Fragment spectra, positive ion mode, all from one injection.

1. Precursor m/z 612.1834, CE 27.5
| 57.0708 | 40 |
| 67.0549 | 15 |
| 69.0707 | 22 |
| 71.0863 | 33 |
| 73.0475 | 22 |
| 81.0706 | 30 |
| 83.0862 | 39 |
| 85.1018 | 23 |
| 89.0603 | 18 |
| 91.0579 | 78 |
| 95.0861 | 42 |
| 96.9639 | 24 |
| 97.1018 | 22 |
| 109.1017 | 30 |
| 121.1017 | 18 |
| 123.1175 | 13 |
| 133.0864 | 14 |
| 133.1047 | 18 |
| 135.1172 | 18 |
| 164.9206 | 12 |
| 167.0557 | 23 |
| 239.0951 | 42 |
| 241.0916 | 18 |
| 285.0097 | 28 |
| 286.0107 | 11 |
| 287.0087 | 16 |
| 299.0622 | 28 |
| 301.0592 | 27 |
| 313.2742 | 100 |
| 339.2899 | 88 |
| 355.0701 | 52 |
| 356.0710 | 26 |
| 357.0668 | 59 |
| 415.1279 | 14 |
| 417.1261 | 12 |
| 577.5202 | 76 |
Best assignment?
Fragments with one fitting formula: 133.0864 C6H13O3+, 109.1017 C8H13+, 97.1018 C7H13+, 95.0861 C7H11+, 89.0603 C4H9O2+, 85.1018 C6H13+, 83.0862 C6H11+, 81.0706 C6H9+, 71.0863 C5H11+, 69.0707 C5H9+, 67.0549 C5H7+. The spectrum may be mixed. RT 11.0 min.

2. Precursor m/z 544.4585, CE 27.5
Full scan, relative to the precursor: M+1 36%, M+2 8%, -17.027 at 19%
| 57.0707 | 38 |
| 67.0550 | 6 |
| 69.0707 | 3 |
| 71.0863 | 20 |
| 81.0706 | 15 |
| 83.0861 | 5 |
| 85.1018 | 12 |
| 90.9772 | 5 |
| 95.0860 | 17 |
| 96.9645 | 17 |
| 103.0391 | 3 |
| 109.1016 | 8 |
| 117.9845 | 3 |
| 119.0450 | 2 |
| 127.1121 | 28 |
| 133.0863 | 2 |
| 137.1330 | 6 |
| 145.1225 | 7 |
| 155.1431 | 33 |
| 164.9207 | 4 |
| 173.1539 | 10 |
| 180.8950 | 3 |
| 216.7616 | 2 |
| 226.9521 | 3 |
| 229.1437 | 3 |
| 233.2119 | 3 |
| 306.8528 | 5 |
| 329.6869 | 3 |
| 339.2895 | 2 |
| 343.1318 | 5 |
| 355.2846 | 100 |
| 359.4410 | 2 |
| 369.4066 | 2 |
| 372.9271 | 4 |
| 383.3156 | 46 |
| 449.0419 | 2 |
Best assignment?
Composition C31H62NO6+; not identified further. Likely class: Glycerolipids. Estimated probability 1.00. RT 11.0 min.
Peak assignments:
57.0707 C4H9+
67.0550 C5H7+
71.0863 C5H11+
81.0706 C6H9+
83.0861 C6H11+
85.1018 C6H13+
95.0860 C7H11+
109.1016 C8H13+
127.1121 C8H15O+
137.1330 C10H17+
145.1225 C8H17O2+
155.1431 C10H19O+
173.1539 C10H21O2+

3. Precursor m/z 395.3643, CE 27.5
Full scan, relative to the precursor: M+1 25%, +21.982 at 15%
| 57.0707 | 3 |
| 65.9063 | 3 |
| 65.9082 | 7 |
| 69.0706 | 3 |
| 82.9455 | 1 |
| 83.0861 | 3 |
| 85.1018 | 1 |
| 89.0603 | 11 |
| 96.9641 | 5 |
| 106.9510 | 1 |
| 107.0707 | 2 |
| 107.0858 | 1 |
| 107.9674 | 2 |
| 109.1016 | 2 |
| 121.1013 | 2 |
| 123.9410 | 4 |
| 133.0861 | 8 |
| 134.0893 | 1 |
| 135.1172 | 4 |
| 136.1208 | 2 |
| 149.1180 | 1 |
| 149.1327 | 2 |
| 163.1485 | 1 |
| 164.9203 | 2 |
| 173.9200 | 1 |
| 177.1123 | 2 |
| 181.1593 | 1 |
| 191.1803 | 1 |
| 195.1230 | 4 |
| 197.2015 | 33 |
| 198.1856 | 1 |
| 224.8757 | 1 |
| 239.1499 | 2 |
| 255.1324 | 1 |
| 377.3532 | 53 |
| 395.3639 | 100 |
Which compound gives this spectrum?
Tentative composition C24H47N2O2+. Estimated probability 0.78. RT 11.1 min.
Peak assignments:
57.0707 C4H9+
69.0706 C5H9+
83.0861 C6H11+
109.1016 C8H13+
197.2015 C12H25N2+
377.3532 C24H45N2O+ (loss of H2O)
395.3639 C24H47N2O2+ (precursor)
Candidates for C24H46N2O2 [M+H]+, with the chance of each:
0.35 1,14-diazacyclohexacosane-2,15-dione, O=C1CCCCCCCCCCCNC(=O)CCCCCCCCCCCN1
0.65 other

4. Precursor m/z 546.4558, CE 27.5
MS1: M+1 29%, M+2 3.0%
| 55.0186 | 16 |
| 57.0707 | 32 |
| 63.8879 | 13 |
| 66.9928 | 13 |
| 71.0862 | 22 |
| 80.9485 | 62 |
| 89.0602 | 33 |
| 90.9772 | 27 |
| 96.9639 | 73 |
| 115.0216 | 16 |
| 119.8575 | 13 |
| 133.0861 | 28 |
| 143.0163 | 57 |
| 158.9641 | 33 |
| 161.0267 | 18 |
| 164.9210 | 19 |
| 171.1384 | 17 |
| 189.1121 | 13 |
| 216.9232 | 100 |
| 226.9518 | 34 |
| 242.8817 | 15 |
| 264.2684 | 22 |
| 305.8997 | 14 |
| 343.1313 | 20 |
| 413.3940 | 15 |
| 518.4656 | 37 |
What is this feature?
Fragments with one fitting formula: 89.0602 C4H9O2+, 71.0862 C5H11+, 57.0707 C4H9+, 55.0186 C3H3O+. RT 11.2 min.

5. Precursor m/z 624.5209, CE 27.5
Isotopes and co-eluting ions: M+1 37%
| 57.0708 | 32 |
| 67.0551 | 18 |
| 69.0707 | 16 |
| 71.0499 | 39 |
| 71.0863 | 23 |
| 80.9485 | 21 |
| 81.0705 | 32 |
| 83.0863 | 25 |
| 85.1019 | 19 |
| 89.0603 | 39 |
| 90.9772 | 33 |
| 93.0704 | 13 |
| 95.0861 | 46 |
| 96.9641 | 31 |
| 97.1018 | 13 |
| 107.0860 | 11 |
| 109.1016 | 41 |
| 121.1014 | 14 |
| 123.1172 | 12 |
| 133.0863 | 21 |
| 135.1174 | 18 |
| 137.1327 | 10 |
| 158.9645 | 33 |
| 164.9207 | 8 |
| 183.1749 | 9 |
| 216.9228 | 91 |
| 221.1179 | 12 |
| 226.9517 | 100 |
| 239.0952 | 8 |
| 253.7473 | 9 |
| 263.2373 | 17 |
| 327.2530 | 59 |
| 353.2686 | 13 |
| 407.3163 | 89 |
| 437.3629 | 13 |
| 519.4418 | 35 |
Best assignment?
Tentative composition C37H70NO6+. Likely class: Glycerolipids. Estimated probability 0.90. RT 11.4 min.
Peak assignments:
57.0708 C4H9+
67.0551 C5H7+
69.0707 C5H9+
71.0499 C4H7O+
71.0863 C5H11+
81.0705 C6H9+
83.0863 C6H11+
85.1019 C6H13+
93.0704 C7H9+
95.0861 C7H11+
97.1018 C7H13+
107.0860 C8H11+
109.1016 C8H13+
137.1327 C10H17+
183.1749 C12H23O+
221.1179 C13H17O3+
263.2373 C18H31O+
407.3163 C25H43O4+
519.4418 C33H59O4+

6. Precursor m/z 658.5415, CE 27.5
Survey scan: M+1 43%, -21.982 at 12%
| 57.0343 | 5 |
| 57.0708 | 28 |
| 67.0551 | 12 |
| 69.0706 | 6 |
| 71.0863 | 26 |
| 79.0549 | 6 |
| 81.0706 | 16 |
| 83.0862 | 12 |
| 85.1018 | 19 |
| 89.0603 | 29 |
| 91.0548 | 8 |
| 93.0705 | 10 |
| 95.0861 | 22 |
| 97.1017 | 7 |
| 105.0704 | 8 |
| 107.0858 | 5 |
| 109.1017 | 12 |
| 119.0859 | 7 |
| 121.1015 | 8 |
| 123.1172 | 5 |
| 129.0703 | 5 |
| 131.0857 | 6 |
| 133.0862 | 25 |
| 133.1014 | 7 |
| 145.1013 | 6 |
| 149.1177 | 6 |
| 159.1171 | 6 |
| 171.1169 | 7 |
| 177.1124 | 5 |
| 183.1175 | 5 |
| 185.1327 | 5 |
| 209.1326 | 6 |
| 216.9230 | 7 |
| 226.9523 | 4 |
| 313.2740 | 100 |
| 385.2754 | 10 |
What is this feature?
Composition C41H72NO5+; not identified further. Likely class: Glycerolipids. Estimated probability 1.00. RT 11.5 min.
Peak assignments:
57.0343 C3H5O+
57.0708 C4H9+
67.0551 C5H7+
69.0706 C5H9+
71.0863 C5H11+
79.0549 C6H7+
81.0706 C6H9+
83.0862 C6H11+
85.1018 C6H13+
91.0548 C7H7+
93.0705 C7H9+
95.0861 C7H11+
97.1017 C7H13+
105.0704 C8H9+
107.0858 C8H11+
109.1017 C8H13+
119.0859 C9H11+
129.0703 C10H9+
131.0857 C10H11+
133.1014 C10H13+
145.1013 C11H13+
149.1177 C7H17O3+
159.1171 C12H15+
171.1169 C13H15+
183.1175 C14H15+
185.1327 C14H17+
209.1326 C16H17+
385.2754 C25H37O3+

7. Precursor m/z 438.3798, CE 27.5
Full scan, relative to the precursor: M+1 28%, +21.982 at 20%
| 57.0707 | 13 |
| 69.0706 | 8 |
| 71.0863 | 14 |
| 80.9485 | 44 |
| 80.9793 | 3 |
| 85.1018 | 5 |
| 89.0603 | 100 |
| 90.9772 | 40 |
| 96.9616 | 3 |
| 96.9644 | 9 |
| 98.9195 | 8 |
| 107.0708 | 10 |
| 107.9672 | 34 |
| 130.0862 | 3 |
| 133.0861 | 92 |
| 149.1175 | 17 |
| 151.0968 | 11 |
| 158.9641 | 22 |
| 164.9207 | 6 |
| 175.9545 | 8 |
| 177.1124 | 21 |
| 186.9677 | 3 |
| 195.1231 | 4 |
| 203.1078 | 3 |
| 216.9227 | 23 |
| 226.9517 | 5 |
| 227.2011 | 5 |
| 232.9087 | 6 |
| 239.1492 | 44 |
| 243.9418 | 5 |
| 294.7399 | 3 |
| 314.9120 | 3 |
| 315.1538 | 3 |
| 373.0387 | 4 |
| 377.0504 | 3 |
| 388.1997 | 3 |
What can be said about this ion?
Likely formula C23H48O6 ([M+NH4]+, ion C23H52NO6+). Likely class: Organooxygen compounds. Estimated probability 0.90. RT 11.6 min.
Peak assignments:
57.0707 C4H9+
69.0706 C5H9+
71.0863 C5H11+
85.1018 C6H13+
107.0708 C4H11O3+
149.1175 C7H17O3+
151.0968 C6H15O4+
195.1231 C8H19O5+
227.2011 C14H27O2+
239.1492 C10H23O6+
Candidates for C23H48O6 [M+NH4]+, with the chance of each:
0.30 2-[2-[2-[2-(2-tridecoxyethoxy)ethoxy]ethoxy]ethoxy]ethanol, CCCCCCCCCCCCCOCCOCCOCCOCCOCCO
0.07 CCCCCCCCCCCC(C)OCCOCCOCCOCCOCCO (in silico)
0.63 other

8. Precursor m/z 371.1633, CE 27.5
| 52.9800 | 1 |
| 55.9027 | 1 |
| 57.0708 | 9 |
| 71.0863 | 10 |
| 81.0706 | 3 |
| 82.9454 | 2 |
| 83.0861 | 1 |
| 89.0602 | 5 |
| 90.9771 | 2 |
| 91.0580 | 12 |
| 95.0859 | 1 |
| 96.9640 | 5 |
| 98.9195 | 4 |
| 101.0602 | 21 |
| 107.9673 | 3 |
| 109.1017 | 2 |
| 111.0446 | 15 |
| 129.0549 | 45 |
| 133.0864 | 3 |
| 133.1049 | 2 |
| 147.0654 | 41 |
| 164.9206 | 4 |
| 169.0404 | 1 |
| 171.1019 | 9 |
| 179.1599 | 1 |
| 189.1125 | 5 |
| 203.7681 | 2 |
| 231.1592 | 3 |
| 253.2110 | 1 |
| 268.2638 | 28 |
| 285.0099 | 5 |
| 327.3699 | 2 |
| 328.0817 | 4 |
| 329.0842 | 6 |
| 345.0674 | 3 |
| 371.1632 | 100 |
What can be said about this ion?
Tentative composition C20H28KO4+. Possibly formed in the source. Estimated probability 0.64. The spectrum may be mixed. RT 11.8 min.
Peak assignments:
57.0708 C4H9+
71.0863 C5H11+
81.0706 C6H9+
101.0602 C5H9O2+
109.1017 C8H13+
111.0446 C6H7O2+
129.0549 C6H9O3+
147.0654 C6H11O4+
171.1019 C9H15O3+
189.1125 C9H17O4+
231.1592 C12H23O4+
371.1632 C20H28KO4+ (precursor)

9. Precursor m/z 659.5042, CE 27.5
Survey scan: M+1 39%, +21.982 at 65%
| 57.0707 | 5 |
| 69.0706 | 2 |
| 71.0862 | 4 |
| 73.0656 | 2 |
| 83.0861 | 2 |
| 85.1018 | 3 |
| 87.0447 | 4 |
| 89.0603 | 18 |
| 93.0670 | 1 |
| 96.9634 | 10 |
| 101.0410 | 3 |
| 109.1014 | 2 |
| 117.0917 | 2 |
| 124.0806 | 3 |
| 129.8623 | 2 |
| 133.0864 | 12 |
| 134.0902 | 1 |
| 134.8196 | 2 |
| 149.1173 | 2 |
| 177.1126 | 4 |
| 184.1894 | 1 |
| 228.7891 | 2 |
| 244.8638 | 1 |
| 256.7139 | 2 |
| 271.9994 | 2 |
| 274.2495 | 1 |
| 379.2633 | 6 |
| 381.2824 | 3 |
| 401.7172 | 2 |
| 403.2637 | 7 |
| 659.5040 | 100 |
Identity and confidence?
Fragments with one fitting formula: 133.0864 C6H13O3+, 117.0917 C6H13O2+, 109.1014 C8H13+, 89.0603 C4H9O2+, 87.0447 C4H7O2+, 85.1018 C6H13+, 83.0861 C6H11+, 73.0656 C4H9O+, 71.0862 C5H11+, 69.0706 C5H9+, 57.0707 C4H9+. RT 12.3 min.

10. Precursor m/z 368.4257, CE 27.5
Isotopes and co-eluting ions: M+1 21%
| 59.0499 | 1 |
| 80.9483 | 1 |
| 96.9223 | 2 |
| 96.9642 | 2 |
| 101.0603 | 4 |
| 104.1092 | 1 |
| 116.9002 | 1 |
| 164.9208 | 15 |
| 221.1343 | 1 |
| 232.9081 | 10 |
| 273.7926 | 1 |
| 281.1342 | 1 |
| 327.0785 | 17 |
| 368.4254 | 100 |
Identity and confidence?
Tentative composition C25H54N+. RT 12.5 min.

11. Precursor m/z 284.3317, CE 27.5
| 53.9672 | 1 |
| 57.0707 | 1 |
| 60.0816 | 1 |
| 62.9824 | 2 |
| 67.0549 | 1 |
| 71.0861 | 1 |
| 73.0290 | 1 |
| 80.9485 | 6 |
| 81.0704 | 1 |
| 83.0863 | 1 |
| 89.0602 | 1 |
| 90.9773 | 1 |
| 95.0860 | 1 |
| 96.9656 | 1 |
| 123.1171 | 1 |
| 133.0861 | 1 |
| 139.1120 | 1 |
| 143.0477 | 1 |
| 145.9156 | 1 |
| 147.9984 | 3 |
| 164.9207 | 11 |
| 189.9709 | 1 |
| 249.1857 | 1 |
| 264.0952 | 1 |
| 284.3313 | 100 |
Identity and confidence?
Tentative composition C19H42N+. The call may need more than this one scan. The spectrum may be mixed. RT 12.5 min.

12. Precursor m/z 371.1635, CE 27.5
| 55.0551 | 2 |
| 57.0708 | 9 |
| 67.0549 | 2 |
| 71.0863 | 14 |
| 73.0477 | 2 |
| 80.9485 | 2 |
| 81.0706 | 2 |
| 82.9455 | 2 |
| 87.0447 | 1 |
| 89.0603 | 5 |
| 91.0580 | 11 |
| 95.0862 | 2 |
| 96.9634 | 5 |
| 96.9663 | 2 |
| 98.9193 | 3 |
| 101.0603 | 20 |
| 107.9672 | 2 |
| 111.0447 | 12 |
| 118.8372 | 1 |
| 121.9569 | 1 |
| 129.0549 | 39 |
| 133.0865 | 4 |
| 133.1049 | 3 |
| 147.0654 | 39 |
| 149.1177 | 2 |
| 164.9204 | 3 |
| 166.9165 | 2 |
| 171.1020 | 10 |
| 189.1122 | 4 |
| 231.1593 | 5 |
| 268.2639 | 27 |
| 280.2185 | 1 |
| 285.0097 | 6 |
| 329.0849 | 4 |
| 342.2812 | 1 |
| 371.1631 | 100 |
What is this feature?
Fragments with one fitting formula: 133.0865 C6H13O3+, 129.0549 C6H9O3+, 111.0447 C6H7O2+, 101.0603 C5H9O2+, 89.0603 C4H9O2+, 71.0863 C5H11+, 57.0708 C4H9+, 55.0551 C4H7+. The spectrum may be mixed. RT 12.7 min.

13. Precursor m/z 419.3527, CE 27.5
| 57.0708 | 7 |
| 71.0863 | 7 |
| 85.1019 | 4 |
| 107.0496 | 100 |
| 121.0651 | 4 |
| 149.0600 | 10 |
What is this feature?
Likely formula C27H46O3 ([M+H]+, ion C27H47O3+). Likely class: Fatty Acyls. Estimated probability 0.97. The spectrum may be mixed. RT 12.9 min.
Peak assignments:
57.0708 C4H9+
71.0863 C5H11+
85.1019 C6H13+
107.0496 C7H7O+
121.0651 C8H9O+
149.0600 C9H9O2+
Candidates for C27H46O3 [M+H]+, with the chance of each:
0.29 octadecyl 3-(4-hydroxyphenyl)propanoate, CCCCCCCCCCCCCCCCCCOC(=O)CCc1ccc(O)cc1
0.71 other

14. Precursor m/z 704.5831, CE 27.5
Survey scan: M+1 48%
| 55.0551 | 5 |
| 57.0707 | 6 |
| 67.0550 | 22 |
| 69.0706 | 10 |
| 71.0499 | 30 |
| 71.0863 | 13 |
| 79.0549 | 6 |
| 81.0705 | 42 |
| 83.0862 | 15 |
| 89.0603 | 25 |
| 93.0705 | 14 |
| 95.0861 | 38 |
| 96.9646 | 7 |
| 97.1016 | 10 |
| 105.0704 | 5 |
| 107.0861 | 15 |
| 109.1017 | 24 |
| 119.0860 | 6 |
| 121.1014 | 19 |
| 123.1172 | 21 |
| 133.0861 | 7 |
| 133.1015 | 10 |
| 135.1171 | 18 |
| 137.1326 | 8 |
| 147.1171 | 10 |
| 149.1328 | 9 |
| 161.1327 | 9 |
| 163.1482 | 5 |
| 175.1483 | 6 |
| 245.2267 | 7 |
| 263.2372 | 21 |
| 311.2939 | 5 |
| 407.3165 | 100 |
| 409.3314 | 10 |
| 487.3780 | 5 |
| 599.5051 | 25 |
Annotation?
Tentative composition C43H78NO6+. RT 13.0 min.
Peak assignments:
55.0551 C4H7+
57.0707 C4H9+
67.0550 C5H7+
69.0706 C5H9+
71.0499 C4H7O+
71.0863 C5H11+
79.0549 C6H7+
81.0705 C6H9+
83.0862 C6H11+
93.0705 C7H9+
95.0861 C7H11+
97.1016 C7H13+
105.0704 C8H9+
107.0861 C8H11+
109.1017 C8H13+
119.0860 C9H11+
133.1015 C10H13+
137.1326 C10H17+
147.1171 C11H15+
149.1328 C11H17+
161.1327 C12H17+
163.1482 C12H19+
175.1483 C13H19+
245.2267 C18H29+
263.2372 C18H31O+
407.3165 C25H43O4+
599.5051 C39H67O4+

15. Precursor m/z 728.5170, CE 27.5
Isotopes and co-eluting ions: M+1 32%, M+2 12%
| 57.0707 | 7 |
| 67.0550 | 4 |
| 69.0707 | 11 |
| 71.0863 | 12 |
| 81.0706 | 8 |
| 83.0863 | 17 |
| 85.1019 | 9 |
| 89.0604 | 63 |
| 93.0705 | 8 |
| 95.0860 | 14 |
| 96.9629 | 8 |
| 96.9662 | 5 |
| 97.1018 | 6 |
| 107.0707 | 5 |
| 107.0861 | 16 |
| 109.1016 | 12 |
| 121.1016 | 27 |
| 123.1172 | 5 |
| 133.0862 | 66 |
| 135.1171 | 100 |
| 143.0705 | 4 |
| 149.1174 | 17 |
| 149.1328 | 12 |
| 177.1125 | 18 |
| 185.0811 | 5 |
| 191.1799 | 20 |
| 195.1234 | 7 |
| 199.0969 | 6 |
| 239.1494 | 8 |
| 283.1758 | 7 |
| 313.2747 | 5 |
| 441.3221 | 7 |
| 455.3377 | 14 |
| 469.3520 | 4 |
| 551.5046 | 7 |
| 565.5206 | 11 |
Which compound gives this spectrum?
Tentative composition C36H74NO13+. The call may need more than this one scan. Estimated probability 0.81. RT 13.1 min.
Peak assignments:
57.0707 C4H9+
69.0707 C5H9+
71.0863 C5H11+
81.0706 C6H9+
83.0863 C6H11+
85.1019 C6H13+
89.0604 C4H9O2+
93.0705 C7H9+
95.0860 C7H11+
97.1018 C7H13+
107.0707 C4H11O3+
107.0861 C8H11+
109.1016 C8H13+
133.0862 C6H13O3+
149.1174 C7H17O3+
149.1328 C11H17+
177.1125 C8H17O4+
185.0811 C9H13O4+
191.1799 C14H23+
195.1234 C8H19O5+
199.0969 C10H15O4+
239.1494 C10H23O6+
283.1758 C12H27O7+
313.2747 C19H37O3+
551.5046 C35H67O4+
Candidates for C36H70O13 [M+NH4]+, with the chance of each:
0.12 CCCCCCCCCC(=O)OCCOCCOCCOCCOCCOCCOCCOCCOCCOCCOC(=O)CCCCC
0.08 CCCCC(CC)C(=O)OCCOCCOCCOCCOCCOCCOCCOCCOCCOCCOC(=O)C(CC)CCCC
0.04 CCCCCCCC(=O)OCCOCCOCCOCCOCCOCCOCCOCCOCCOCCOC(=O)C(CC)CCCC
0.76 other

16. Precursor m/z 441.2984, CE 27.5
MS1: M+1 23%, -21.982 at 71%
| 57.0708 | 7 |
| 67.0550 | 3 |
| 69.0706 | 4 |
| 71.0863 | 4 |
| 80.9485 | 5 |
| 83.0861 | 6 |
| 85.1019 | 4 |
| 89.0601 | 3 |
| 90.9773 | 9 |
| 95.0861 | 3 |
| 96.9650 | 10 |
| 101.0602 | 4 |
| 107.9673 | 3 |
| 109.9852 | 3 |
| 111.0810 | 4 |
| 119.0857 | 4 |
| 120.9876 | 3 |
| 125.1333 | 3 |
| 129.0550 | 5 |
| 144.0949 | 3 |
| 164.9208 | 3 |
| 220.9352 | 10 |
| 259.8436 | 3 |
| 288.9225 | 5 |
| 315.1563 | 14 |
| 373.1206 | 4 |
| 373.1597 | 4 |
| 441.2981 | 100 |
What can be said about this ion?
Composition C26H42NaO4+; not identified further. This ion alone may not settle the call. RT 13.2 min.

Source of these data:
Organism: Homo sapiens
Mass spectrometer: Thermo Q Exactive Orbitrap
Preparation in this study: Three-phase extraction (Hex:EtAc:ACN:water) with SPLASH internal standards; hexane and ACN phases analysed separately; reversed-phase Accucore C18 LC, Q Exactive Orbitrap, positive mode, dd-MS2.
Sample metadata: extract: hexane phase (neutral lipids); material: adipose tissue; clinical group: healthy; sample source: Abdominal WAT; extraction phase: HEX
Dataset: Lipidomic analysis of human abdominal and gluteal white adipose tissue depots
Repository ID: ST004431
